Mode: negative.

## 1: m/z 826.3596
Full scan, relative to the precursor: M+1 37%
184.0727 <23> C7H10N3O3-; 202.0834 <29> C7H12N3O4-; 363.1678 <12>; 424.2198 <11>; 481.2414 <20>; 525.2686 <18> C23H37N6O8-; 561.2316 <100>; 605.2574 <36>; 764.3221 <21> C32H46N9O13- loss of C2H6O2; 808.3488 <34> C34H50N9O14- loss of H2O
Result: Tentative composition C34H52N9O15-. (p = 0.60). It comes off at 3.1 min. Collision energy 30.

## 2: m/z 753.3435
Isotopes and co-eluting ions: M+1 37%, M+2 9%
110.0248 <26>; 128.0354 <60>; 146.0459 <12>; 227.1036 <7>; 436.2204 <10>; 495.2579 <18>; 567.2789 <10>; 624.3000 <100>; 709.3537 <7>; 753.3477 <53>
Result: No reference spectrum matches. Formula: undetermined. Mass differences fit C5H7NO3 to 624.3000. Fragments with one fitting formula: 146.0459 C5H8NO4-, 128.0354 C5H6NO3-, 110.0248 C5H4NO2-. It comes off at 3.1 min. Collision energy 30.

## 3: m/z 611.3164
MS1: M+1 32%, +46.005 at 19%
74.0247 <6> C2H4NO2-; 126.0200 <13> C5H4NO3-; 128.0354 <6> C5H6NO3-; 172.1095 <10> C7H14N3O2-; 210.1608 <6> C11H20N3O-; 254.1517 <11> C12H20N3O3-; 255.1468 <9> C11H19N4O3-; 299.1363 <8> C12H19N4O5-; 536.2874 <10>; 611.3188 <100> precursor
Result: Tentative composition C26H43N8O9-. (p = 0.68). It comes off at 3.1 min. Collision energy 30.

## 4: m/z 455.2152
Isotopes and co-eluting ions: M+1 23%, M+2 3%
183.1140 <12> C9H15N2O2-; 227.1037 <100> C10H15N2O4-
Result: Tentative composition C20H31N4O8-. (p = 0.88). It comes off at 3.1 min. Collision energy 30.

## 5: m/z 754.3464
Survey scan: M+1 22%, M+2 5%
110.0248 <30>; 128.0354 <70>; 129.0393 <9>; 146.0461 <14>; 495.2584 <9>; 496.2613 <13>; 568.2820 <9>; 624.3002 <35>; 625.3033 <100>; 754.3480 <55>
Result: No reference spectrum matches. Formula: undetermined. Mass differences fit C5H7NO3 to 625.3033. Fragments with one fitting formula: 146.0461 C5H8NO4-, 128.0354 C5H6NO3-, 110.0248 C5H4NO2-. It comes off at 3.1 min. Collision energy 30.

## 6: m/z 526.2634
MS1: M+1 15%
74.0247 <10> C2H4NO2-; 185.0931 <6> C8H13N2O3-; 198.1249 <5> C9H16N3O2-; 242.1147 <13> C10H16N3O4-; 299.1364 <8> C12H19N4O5-; 300.1682 <7> C12H22N5O4-; 451.2309 <7> C20H31N6O6- loss of C2H5NO2; 492.2102 <5>; 509.2368 <28> C22H33N6O8- loss of NH3; 526.2635 <100> precursor
Result: Tentative composition C22H36N7O8-. (p = 0.63). It comes off at 3.1 min. Collision energy 30.

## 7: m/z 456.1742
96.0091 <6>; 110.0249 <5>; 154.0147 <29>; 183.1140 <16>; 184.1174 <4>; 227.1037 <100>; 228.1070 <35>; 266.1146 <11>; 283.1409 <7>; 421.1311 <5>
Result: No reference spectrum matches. Formula: undetermined. Fragments with one fitting formula: 154.0147 C6H4NO4-, 96.0091 C4H2NO2-. The spectrum may be mixed. It comes off at 3.1 min. Collision energy 30.

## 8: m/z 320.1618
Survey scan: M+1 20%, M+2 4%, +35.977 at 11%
74.0247 <100> C2H4NO2-; 91.0551 <5> C7H7-; 129.1032 <9> C6H13N2O-; 153.0668 <12> C7H9N2O2-; 184.1091 <35> C8H14N3O2-; 245.1296 <13> C14H17N2O2- loss of C2H5NO2; 259.1453 <26> C15H19N2O2- loss of CH3NO2; 276.1716 <19> C15H22N3O2- loss of CO2; 284.1617 <4>; 320.1614 <37> precursor
Result: Tentatively Phe-Val-Gly, CC(C)C(NC(=O)C(N)Cc1ccccc1)C(=O)NCC(=O)O or a related isomer (C16H23N3O4, [M-H]-). Class: Polypeptides. (p = 0.60). It comes off at 3.2 min. Collision energy 30.
Candidates for C16H23N3O4 [M-H]-, with the chance of each: Phe-Val-Gly, CC(C)C(NC(=O)C(N)Cc1ccccc1)C(=O)NCC(=O)O, p=0.60; something else, p=0.40

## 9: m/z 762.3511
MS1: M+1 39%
242.1511 <44> C11H20N3O3-; 484.2558 <13>; 486.2721 <100>; 514.2697 <8>; 569.3018 <7> C27H45N4O7S-; 612.3153 <42> C30H42N7O7-; 654.3622 <13> C33H48N7O7-; 698.3519 <53> C34H48N7O9- loss of CH4OS; 747.3263 <23> C34H49N7O10S-•; 762.3497 <50> precursor
Result: Likely formula C35H53N7O10S ([M-H]-, ion C35H52N7O10S-). (p = 0.81). It comes off at 3.2 min. Collision energy 30.

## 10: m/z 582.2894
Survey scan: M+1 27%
74.0247 <9> C2H4NO2-; 110.0247 <7> C5H4NO2-; 154.0147 <7> C6H4NO4-; 242.1149 <13> C10H16N3O4-; 356.1940 <12> C15H26N5O5-; 368.1942 <5> C16H26N5O5-; 412.1835 <17> C17H26N5O7-; 427.2304 <6> C18H31N6O6-; 507.2576 <8> C23H35N6O7- loss of C2H5NO2; 582.2894 <100> precursor
Result: Likely formula C25H41N7O9 ([M-H]-, ion C25H40N7O9-). (p = 0.85). It comes off at 3.2 min. Collision energy 30.

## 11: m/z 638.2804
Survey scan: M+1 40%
70.9211 <5>; 110.0248 <4> C5H4NO2-; 169.0623 <2> C7H9N2O3-; 240.0997 <3>; 286.1408 <7> C12H20N3O5-; 357.1784 <3> C15H25N4O6-; 410.1678 <15>; 414.2001 <7> C17H28N5O7-; 527.2499 <2>; 638.2796 <100> precursor
Result: Likely formula C27H41N7O11 ([M-H]-, ion C27H40N7O11-). (p = 0.79). It comes off at 3.2 min. Collision energy 30.

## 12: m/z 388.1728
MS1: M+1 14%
85.0296 <10> C4H5O2-; 128.0354 <99> C5H6NO3-; 130.0874 <10> C6H12NO2-; 146.0462 <3>; 197.1294 <13> C10H17N2O2-; 239.0669 <7> C10H11N2O5-; 241.1196 <100> C11H17N2O4-; 308.1622 <4> C15H22N3O4- loss of CH4O4; 352.1524 <3>; 388.1700 <9> precursor
Result: Tentatively CC(C)CC(NC(=O)CCC(N)C(=O)O)C(=O)NC(CCC(=O)O)C(=O)O or a related isomer (C16H27N3O8, [M-H]-). (p = 0.52). It comes off at 3.2 min. Collision energy 30.

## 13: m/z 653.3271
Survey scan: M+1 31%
88.0404 <3> C3H6NO2-; 110.0247 <25> C5H4NO2-; 186.1251 <3> C8H16N3O2-; 258.1096 <10> C10H16N3O5-; 355.1623 <9> C15H23N4O6-; 394.2108 <6>; 412.1791 <4> C12H26N7O9-; 453.2466 <16>; 483.2204 <4> C20H31N6O8-; 653.3266 <100> precursor
Result: Tentative composition C28H45N8O10-. (p = 0.82). It comes off at 3.2 min. Collision energy 30.

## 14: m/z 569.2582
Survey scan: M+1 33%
128.0352 <5> C5H6NO3-; 165.0305 <12> C7H5N2O3-; 185.0932 <39> C8H13N2O3-; 341.1830 <29> C15H25N4O5-; 421.1728 <91> C19H25N4O7-; 495.2207 <77> C21H31N6O8- loss of C3H6O2; 507.2208 <53> C22H31N6O8- loss of C2H6O2; 525.2313 <100> C22H33N6O9- loss of C2H4O; 551.2468 <8> C24H35N6O9- loss of H2O; 569.2514 <15> precursor
Result: Tentative composition C24H37N6O10-. (p = 0.82). It comes off at 3.2 min. Collision energy 30.

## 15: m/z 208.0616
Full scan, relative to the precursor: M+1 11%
58.0297 <9> C2H4NO-; 102.0195 <3>; 106.0423 <11> C7H6O-•; 107.0502 <100> C7H7O-; 119.0503 <6> C8H7O- loss of C2H3NO3; 135.0449 <11> C8H7O2- loss of C2H3NO2; 163.0403 <17> C9H7O3- loss of CH3NO; 164.0717 <63> C9H10NO2- loss of CO2; 208.0615 <87> precursor
Result: Tentatively N-Formyl-tyrosine, O=CNC(Cc1ccc(O)cc1)C(=O)O (C10H11NO4, [M-H]-). (p = 0.63). It comes off at 3.2 min. Collision energy 30.
Candidates for C10H11NO4 [M-H]-, with the chance of each: N-Formyl-tyrosine, O=CNC(Cc1ccc(O)cc1)C(=O)O, p=0.63; formyl (2S)-2-amino-3-(4-hydroxyphenyl)propanoate, NC(Cc1ccc(O)cc1)C(=O)OC=O, p=0.03; something else, p=0.34

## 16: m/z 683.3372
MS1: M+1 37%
128.0353 <15> C5H6NO3-; 256.0939 <37> C10H14N3O5-; 299.1360 <18> C12H19N4O5-; 453.2470 <15> C20H33N6O6-; 483.2575 <9> C21H35N6O7-; 582.2889 <9> C25H40N7O9-; 639.3109 <100> C27H43N8O10- loss of C2H4O; 640.3129 <8>; 665.3270 <24> C29H45N8O10- loss of H2O; 683.3376 <66> precursor
Result: Tentative composition C29H47N8O11-. (p = 0.54). It comes off at 3.2 min. Collision energy 30.

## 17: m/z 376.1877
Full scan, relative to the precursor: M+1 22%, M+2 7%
114.0560 <100> C5H8NO2-; 153.0674 <3>; 155.0827 <4> C7H11N2O2-; 261.1244 <17> C14H17N2O3-; 332.2001 <9>; 376.1884 <8> precursor
Result: Tentatively Tyr-Val-Pro, CC(C)C(NC(=O)C(N)Cc1ccc(O)cc1)C(=O)N1CCCC1C(=O)O or a related isomer (C19H27N3O5, [M-H]-). (p = 0.52). It comes off at 3.2 min. Collision energy 30.
Candidates for C19H27N3O5 [M-H]-, with the chance of each: Tyr-Val-Pro, CC(C)C(NC(=O)C(N)Cc1ccc(O)cc1)C(=O)N1CCCC1C(=O)O, p=0.21; Val-Tyr-Pro, CC(C)C(N)C(=O)NC(Cc1ccc(O)cc1)C(=O)N1CCCC1C(=O)O, p=0.05; something else, p=0.74

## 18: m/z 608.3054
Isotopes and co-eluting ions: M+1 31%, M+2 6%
74.0247 <14> C2H4NO2-; 110.0248 <8> C5H4NO2-; 186.0887 <16> C7H12N3O3-; 240.1716 <11> C12H22N3O2-; 284.1614 <14> C13H22N3O4-; 340.1627 <13> C14H22N5O5-; 410.2393 <5> C18H36NO9-; 454.2300 <7> C20H32N5O7-; 533.2737 <11> C25H37N6O7- loss of C2H5NO2; 608.3051 <100> precursor
Result: Tentative composition C27H42N7O9-. Another ion of the same compound would help confirm this. (p = 0.78). It comes off at 3.2 min. Collision energy 30.

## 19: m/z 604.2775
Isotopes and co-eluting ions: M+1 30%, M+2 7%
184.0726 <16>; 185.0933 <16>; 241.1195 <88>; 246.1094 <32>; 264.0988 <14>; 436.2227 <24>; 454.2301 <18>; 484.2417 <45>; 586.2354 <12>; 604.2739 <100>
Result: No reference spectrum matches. Formula: undetermined. It comes off at 3.2 min. Collision energy 30.

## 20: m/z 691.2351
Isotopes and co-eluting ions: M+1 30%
78.9591 <16> O3P-; 96.9696 <11> H2O4P-; 128.0354 <31> C5H6NO3-; 181.0620 <27> C8H9N2O3-; 199.0725 <8> C8H11N2O4-; 227.1038 <48> C10H15N2O4-; 342.1672 <10> C15H24N3O6-; 352.1625 <24> C15H22N5O5-; 386.1685 <9>; 593.2578 <100> C26H37N6O10- loss of H3PO4
Result: Likely formula C26H41N6O14P ([M-H]-, ion C26H40N6O14P-). (p = 0.83). It comes off at 3.2 min. Collision energy 30.
Candidates for C26H41N6O14P [M-H]-, with the chance of each: CC(NC(=O)C1CCC(=O)N1)C(=O)NC(COP(=O)(O)O)C(=O)N1CCCC1C(=O)NC(CCC(=O)O)C(=O)NC(C(=O)O)C(C)C (in silico), p=0.14; something else, p=0.86

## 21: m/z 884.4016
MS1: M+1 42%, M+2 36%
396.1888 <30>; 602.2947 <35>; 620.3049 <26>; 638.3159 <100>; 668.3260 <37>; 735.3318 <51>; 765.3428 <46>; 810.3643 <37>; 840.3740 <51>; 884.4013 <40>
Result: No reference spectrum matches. Formula: undetermined. It comes off at 3.2 min. Collision energy 30.

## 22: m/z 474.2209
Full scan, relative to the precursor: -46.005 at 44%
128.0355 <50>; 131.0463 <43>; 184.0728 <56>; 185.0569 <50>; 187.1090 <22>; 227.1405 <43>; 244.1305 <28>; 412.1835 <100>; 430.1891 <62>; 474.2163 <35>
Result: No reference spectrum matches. Formula: undetermined. Fragments with one fitting formula: 128.0355 C5H6NO3-. It comes off at 3.2 min. Collision energy 30.

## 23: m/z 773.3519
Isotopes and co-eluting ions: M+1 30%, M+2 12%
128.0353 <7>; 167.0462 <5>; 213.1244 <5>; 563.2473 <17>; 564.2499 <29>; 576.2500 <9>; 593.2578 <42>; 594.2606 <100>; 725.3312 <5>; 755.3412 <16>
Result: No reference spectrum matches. Formula: undetermined. Mass differences fit H2O to 755.3412. Fragments with one fitting formula: 128.0353 C5H6NO3-. It comes off at 3.3 min. Collision energy 30.

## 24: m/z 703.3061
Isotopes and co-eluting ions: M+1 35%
110.0248 <17> C5H4NO2-; 257.1261 <5>; 258.1096 <17> C10H16N3O5-; 375.1684 <3>; 388.1511 <3> C19H22N3O6-; 405.1778 <4>; 462.2009 <3>; 503.2259 <20>; 575.2476 <9> C26H35N6O9-; 703.3059 <100> precursor
Result: Likely formula C31H44N8O11 ([M-H]-, ion C31H43N8O11-). (p = 0.82). It comes off at 3.3 min. Collision energy 30.

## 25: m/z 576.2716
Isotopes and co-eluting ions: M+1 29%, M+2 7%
225.1247 <10> C11H17N2O3-; 227.1403 <60> C11H19N2O3-; 398.1676 <13> C16H24N5O7-; 424.2202 <14> C19H30N5O6-; 441.2226 <15> C19H31N5O7-•; 468.2466 <81> C21H34N5O7-; 488.2183 <15> C20H34N5O7S- loss of C4H8O2; 517.2215 <30> C23H37N2O9S- loss of CH5N3; 532.2449 <100> C22H38N5O8S- loss of C2H4O; 576.2698 <18> precursor
Result: Likely formula C24H43N5O9S ([M-H]-, ion C24H42N5O9S-). (p = 0.87). It comes off at 3.3 min. Collision energy 30.

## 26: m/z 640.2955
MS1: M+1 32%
74.0247 <6> C2H4NO2-; 128.0354 <12> C5H6NO3-; 185.0569 <14> C7H9N2O4-; 284.1617 <11> C13H22N3O4-; 379.1991 <5> C18H27N4O5-; 454.2308 <58> C20H32N5O7-; 521.2732 <18> C24H37N6O7-; 565.2632 <19> C25H37N6O9- loss of C2H5NO2; 622.2833 <10> C27H40N7O10- loss of H2O; 640.2952 <100> precursor
Result: Tentative composition C27H42N7O11-. (p = 0.81). It comes off at 3.3 min. Collision energy 30.

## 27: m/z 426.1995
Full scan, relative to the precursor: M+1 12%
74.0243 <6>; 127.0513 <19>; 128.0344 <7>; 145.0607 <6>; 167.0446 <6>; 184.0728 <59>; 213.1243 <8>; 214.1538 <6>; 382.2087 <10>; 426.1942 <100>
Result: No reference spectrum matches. Formula: undetermined. Mass differences fit CO2 to 382.2087. Fragments with one fitting formula: 127.0513 C5H7N2O2-, 74.0243 C2H4NO2-. It comes off at 3.3 min. Collision energy 30.

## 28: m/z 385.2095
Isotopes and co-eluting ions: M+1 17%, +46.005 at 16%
114.0565 <7> C5H8NO2-; 127.0513 <16> C5H7N2O2-; 130.0873 <18> C6H12NO2-; 183.1510 <8> C10H19N2O-; 227.1402 <57> C11H19N2O3-; 240.1727 <9>; 341.1828 <100> C15H25N4O5- loss of C2H4O; 355.1537 <24>; 355.2034 <12>; 385.2113 <22> precursor
Result: Likely formula C17H30N4O6 ([M-H]-, ion C17H29N4O6-). (p = 0.76). It comes off at 3.3 min. Collision energy 30.

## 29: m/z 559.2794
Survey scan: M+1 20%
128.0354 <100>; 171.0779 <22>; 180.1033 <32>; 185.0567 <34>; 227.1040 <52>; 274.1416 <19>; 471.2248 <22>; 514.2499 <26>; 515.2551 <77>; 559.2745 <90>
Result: Likely formula C24H41N5O10 ([M-H]-, ion C24H40N5O10-). The selected precursor is its M+1 isotope peak. (p = 0.83). It comes off at 3.3 min. Collision energy 30.

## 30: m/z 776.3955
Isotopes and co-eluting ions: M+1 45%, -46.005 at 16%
110.0247 <8> C5H4NO2-; 185.0932 <11> C8H13N2O3-; 266.1520 <3>; 355.1625 <9> C15H23N4O6-; 420.2279 <4> C23H28N6O2-•; 452.2154 <12>; 479.2613 <3>; 509.2350 <7>; 687.3483 <6> C32H47N8O9- loss of C3H7NO2; 776.3942 <100> precursor
Result: Tentative composition C35H54N9O11-. (p = 0.61). It comes off at 3.3 min. Collision energy 30.

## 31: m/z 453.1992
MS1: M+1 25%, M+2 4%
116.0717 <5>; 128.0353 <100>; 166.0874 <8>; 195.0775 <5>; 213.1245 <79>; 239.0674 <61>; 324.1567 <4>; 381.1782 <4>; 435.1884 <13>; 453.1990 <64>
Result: Probably not a sample metabolite as such: magnesium adduct ion, MgC18H36NO8Cl-. (p = 0.52). It comes off at 3.3 min. Collision energy 30.

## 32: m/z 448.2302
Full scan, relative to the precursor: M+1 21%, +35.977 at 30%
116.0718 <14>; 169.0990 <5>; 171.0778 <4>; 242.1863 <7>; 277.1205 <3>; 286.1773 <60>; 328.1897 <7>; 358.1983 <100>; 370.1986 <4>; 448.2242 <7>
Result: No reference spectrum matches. Formula: undetermined. Mass differences fit C6H10O5 to 286.1773. Fragments with one fitting formula: 116.0718 C5H10NO2-. It comes off at 3.3 min. Collision energy 30.

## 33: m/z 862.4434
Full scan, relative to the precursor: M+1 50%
167.0461 <3> C7H7N2O3-; 270.1460 <3> C12H20N3O4-; 327.1674 <4> C14H23N4O5-; 452.2260 <3>; 523.2886 <21>; 580.3096 <9>; 608.3161 <9>; 743.4211 <4>; 787.4107 <9> C36H55N10O10- loss of C2H5NO2; 862.4425 <100> precursor
Result: Tentative composition C38H60N11O12-. (p = 0.63). It comes off at 3.3 min. Collision energy 30.

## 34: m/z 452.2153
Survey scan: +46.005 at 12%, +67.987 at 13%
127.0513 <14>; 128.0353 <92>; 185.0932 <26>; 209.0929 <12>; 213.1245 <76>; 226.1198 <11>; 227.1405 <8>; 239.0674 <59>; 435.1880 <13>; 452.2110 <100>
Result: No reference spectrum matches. Candidate ion formulas, none certain: C20H30N5O7- 0.73. If right, neutral C20H31N5O7, [M-H]-. Under C20H30N5O7-: fragments: 435.1880 C20H27N4O7-, 239.0674 C10H11N2O5-, 227.1405 C11H19N2O3-, 226.1198 C10H16N3O3-, 213.1245 C10H17N2O3-, 209.0929 C10H13N2O3-, 185.0932 C8H13N2O3-, 128.0353 C5H6NO3-, 127.0513 C5H7N2O2-. Mass differences fit NH3 to 435.1880. It comes off at 3.3 min. Collision energy 30.

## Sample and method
Sample origin: Lacticaseibacillus casei
Instrument: Thermo Orbitrap Exploris 120
Sample metadata: dose: 1.5 mM; medium: MRS; genotype: wild type; time: 2 hours; treatment: hydrogen peroxide oxidative stress; method: negative ion mode, reversed phase; material: bacterial cells
Project: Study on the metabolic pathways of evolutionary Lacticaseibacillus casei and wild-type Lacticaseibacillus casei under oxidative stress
